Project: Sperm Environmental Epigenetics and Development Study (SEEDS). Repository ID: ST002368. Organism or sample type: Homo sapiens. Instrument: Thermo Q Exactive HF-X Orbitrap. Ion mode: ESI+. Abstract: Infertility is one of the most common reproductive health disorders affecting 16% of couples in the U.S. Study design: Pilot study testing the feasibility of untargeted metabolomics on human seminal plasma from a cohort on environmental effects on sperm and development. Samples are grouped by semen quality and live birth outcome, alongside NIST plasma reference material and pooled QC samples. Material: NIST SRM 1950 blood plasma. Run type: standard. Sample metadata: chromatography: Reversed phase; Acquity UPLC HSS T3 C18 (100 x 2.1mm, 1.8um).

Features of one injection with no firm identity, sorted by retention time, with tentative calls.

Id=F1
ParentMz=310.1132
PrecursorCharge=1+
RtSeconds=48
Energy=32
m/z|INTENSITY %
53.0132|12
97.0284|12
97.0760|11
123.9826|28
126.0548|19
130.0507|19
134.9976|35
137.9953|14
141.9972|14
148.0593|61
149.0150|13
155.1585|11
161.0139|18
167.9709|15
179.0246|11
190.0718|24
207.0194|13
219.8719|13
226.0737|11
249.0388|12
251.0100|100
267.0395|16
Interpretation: Composition C11H20NO9+; not identified further. This scan alone may not settle the call. Much of the strong signal is not assigned to this ion.

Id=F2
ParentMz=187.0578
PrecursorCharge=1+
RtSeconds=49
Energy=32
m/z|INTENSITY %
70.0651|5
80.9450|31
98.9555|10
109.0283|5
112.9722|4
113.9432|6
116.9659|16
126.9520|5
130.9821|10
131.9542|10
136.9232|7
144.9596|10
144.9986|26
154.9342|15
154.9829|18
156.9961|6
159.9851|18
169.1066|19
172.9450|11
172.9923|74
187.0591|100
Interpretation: Composition C6H12NaO5+; not identified further. This ion alone may not settle the call. Much of the strong signal is not assigned to this ion.

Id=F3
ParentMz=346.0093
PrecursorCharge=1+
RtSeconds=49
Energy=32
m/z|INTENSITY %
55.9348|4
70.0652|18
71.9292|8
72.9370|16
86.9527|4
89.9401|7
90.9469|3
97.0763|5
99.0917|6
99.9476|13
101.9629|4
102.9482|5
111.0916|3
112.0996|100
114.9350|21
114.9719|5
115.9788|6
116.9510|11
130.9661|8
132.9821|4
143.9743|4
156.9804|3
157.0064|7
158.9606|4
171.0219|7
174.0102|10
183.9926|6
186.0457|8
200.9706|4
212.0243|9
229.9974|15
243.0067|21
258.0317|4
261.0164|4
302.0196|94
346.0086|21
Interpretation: Likely iron adduct ion: FeC10H14N2O8+.

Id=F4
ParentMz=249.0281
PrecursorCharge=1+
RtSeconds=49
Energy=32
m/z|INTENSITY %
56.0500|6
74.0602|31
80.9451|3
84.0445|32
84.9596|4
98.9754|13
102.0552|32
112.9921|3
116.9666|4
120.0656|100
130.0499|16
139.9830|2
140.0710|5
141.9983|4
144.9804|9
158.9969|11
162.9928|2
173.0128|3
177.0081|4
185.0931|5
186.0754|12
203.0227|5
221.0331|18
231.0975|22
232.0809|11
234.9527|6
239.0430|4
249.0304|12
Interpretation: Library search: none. No confident formula. Small ions: 130.0499 C5H8NO3+, 102.0552 C4H8NO2+, 84.0445 C4H6NO+, 74.0602 C3H8NO+, 56.0500 C3H6N+. Often a marker: 84.0445 (glutamate or glutamine fragment); isomers are possible. The spectrum may be mixed.

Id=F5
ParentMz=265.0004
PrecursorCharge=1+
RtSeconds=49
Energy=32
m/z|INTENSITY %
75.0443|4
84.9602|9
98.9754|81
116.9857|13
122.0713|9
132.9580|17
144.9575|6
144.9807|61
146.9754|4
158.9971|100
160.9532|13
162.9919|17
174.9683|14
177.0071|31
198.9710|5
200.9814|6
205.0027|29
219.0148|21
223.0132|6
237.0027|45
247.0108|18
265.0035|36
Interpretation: Reads as inorganic or metal-containing ion. This scan alone may not settle the call. The spectrum may be mixed.

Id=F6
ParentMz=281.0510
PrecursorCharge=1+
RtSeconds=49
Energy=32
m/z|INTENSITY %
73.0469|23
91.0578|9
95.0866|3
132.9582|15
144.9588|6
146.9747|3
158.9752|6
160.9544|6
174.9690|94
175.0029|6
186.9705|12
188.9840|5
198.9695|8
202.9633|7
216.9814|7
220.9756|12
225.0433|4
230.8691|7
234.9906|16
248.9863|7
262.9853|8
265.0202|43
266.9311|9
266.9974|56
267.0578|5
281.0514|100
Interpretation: Reads as siloxane background ion.

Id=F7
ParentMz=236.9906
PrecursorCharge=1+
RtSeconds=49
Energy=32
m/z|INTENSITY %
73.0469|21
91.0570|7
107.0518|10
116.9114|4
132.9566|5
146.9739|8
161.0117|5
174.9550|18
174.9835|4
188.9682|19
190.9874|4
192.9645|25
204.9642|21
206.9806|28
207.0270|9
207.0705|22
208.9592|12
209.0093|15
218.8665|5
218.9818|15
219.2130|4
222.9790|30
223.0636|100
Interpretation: Reads as inorganic or metal-containing ion. The spectrum may be mixed.

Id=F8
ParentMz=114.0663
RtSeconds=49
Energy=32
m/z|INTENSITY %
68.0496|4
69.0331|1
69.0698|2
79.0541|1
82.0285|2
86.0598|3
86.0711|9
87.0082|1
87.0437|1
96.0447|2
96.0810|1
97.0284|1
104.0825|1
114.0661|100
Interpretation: Likely Creatinine, CN1CC(=O)NC1=N or a close isomer (C4H7N3O, [M+H]+).

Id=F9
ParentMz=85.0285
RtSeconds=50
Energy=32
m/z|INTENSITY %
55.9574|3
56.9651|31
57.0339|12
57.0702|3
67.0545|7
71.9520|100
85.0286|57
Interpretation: Composition C4H5O2+; not identified further. This scan alone may not settle the call. The spectrum may be mixed.

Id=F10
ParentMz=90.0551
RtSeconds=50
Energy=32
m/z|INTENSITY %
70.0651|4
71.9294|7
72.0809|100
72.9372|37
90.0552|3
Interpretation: Tentative composition C3H8NO2+. Much of the strong signal is not assigned to this ion. The spectrum may be mixed.

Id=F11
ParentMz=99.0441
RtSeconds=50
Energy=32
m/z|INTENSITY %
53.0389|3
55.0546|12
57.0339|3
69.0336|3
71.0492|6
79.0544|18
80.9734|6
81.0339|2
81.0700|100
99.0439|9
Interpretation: Likely formula C5H6O2 ([M+H]+, ion C5H7O2+). The spectrum may be mixed.

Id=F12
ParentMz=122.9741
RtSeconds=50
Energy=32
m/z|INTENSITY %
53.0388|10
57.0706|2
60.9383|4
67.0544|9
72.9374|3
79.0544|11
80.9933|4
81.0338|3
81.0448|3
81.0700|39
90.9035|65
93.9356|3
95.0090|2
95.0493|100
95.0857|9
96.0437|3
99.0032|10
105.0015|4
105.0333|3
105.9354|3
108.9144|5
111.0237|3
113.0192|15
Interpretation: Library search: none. No confident formula. The spectrum may be mixed.

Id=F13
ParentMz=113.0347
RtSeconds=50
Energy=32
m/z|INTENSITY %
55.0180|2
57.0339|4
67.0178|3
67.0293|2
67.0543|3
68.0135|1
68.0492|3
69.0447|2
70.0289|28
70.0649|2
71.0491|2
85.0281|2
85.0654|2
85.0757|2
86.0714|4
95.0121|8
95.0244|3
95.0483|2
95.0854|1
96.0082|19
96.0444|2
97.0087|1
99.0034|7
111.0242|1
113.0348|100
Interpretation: [M+H]+ of C4H4N2O2; best candidate, uncertain: Uracil, O=c1cc[nH]c(=O)[nH]1. The spectrum may be mixed.
Candidates for C4H4N2O2 [M+H]+, with the chance of each: Uracil, O=c1cc[nH]c(=O)[nH]1 (0.67) | not listed (0.33)
Assigned peaks: 55.0180 C3H3O+ loss of CH2N2O | 57.0339 C3H5O+ loss of CN2O | 67.0293 C3H3N2+ loss of CH2O2 | 68.0135 C3H2NO+ loss of CH3NO | 69.0447 C3H5N2+ loss of CO2 | 70.0289 C3H4NO+ loss of HNCO | 95.0244 C4H3N2O+ loss of H2O | 96.0082 C4H2NO2+ loss of NH3 | 113.0348 C4H5N2O2+ precursor

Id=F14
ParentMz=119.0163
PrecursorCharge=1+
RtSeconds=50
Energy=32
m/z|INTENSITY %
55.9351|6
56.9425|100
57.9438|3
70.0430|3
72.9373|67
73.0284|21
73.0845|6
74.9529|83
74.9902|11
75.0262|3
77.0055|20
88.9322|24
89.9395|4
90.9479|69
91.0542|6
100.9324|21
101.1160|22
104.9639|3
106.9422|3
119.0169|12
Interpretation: Composition C4H7O2S+; not identified further. This ion alone may not settle the call. Much of the strong signal is not assigned to this ion. The spectrum may be mixed.

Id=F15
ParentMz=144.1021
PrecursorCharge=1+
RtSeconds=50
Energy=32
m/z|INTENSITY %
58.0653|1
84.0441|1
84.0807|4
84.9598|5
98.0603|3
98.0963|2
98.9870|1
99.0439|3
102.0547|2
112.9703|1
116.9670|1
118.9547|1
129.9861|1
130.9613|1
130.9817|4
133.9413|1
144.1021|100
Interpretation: Composition C7H14NO2+; not identified further.
Assigned peaks: 58.0653 C3H8N+ loss of C4H6O2 | 84.0441 C4H6NO+ loss of C3H8O | 84.0807 C5H10N+ loss of C2H4O2 | 98.0603 C5H8NO+ loss of C2H6O | 98.0963 C6H12N+ loss of CH2O2 | 99.0439 C5H7O2+ loss of C2H7N | 102.0547 C4H8NO2+ loss of C3H6 | 144.1021 C7H14NO2+ precursor

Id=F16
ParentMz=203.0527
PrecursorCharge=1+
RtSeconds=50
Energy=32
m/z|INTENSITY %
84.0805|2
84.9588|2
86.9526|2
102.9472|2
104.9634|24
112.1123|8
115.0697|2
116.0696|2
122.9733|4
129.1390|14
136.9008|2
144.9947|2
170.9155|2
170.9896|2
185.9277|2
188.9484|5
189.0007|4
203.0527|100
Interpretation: Tentative composition C6H12NaO6+. This scan alone may not settle the call.
